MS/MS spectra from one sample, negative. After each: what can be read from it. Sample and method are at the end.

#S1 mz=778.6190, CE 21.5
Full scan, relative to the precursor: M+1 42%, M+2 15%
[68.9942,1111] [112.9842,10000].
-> Tentative composition C44H85NNaO8-. Another ion of the same compound would help confirm this. Retention time: 22.7 min.

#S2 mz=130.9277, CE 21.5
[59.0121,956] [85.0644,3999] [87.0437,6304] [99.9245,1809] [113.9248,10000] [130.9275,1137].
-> Reads as inorganic or metal-containing ion. The spectrum may be mixed. Retention time: 22.8 min.

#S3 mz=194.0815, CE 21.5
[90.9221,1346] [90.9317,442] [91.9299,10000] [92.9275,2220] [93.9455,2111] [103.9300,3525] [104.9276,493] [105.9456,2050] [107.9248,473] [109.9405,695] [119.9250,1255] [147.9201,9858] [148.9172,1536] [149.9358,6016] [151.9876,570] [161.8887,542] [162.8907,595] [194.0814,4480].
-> Reads as inorganic or metal-containing ion. The spectrum may be mixed. Retention time: 22.8 min.

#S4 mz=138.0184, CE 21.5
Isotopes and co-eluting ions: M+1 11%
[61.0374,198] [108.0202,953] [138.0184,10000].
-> Reads as inorganic or metal-containing ion. A better scan would help confirm this. Retention time: 22.8 min.

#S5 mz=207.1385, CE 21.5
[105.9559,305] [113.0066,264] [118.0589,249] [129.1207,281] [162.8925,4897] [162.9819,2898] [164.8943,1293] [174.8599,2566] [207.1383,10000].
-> Reads as inorganic or metal-containing ion. The spectrum may be mixed. Retention time: 22.8 min.

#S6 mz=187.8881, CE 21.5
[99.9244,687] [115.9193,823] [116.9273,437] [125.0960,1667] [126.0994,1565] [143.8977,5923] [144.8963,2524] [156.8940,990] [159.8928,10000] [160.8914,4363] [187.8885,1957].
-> Reads as inorganic or metal-containing ion. Retention time: 22.7 min.

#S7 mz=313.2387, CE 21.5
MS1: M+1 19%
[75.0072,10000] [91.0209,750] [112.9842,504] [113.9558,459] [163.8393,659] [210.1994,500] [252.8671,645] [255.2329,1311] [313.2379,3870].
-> Likely formula C18H34O4 ([M-H]-, ion C18H33O4-). Much of the strong signal is not assigned to this ion. Retention time: 22.8 min.

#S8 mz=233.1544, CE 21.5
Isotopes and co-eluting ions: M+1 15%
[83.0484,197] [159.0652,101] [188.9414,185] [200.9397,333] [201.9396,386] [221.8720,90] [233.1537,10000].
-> Reads as inorganic or metal-containing ion. A better scan would help confirm this. Retention time: 22.8 min.

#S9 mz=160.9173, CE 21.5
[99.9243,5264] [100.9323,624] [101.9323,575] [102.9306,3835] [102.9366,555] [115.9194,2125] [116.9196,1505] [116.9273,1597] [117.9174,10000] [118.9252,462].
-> Reads as inorganic or metal-containing ion. The spectrum may be mixed. Retention time: 22.7 min.

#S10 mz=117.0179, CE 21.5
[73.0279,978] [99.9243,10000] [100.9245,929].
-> Reads as inorganic or metal-containing ion. The spectrum may be mixed. Retention time: 22.7 min.

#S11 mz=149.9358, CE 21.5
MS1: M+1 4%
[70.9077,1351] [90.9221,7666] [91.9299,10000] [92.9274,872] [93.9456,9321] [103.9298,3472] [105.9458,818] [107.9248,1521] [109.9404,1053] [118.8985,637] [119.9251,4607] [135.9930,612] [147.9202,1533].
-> Reads as inorganic or metal-containing ion. Retention time: 22.8 min.

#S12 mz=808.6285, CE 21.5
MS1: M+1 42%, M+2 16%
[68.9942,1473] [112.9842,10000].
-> Tentative composition C45H87NNaO9-. Another ion of the same compound would help confirm this. Retention time: 22.8 min.

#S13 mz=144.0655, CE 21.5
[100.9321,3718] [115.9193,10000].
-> Reads as inorganic or metal-containing ion. Retention time: 22.8 min.

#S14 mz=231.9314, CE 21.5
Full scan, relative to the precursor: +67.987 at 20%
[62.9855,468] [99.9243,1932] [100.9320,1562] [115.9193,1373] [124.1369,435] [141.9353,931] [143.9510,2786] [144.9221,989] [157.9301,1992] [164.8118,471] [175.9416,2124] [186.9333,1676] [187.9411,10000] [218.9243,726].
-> Reads as inorganic or metal-containing ion. Retention time: 22.8 min.

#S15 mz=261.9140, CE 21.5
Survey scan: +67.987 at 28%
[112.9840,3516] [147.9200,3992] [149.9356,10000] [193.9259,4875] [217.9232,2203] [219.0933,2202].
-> Reads as inorganic or metal-containing ion. Retention time: 22.8 min.

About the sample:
Species: Solanum lycopersicum
Instrument: Thermo Q Exactive Plus Orbitrap
Preparation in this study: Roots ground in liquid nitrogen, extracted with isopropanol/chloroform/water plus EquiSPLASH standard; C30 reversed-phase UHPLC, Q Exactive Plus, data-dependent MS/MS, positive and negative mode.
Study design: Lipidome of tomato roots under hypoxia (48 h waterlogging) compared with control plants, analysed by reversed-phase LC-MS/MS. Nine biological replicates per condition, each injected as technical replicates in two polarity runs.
Run details: material: roots; method: C30 reversed phase, negative mode; treatment: hypoxia (48 h waterlogging); strain: Moneymaker; extract: isopropanol/chloroform/methanol lipid extraction
Study: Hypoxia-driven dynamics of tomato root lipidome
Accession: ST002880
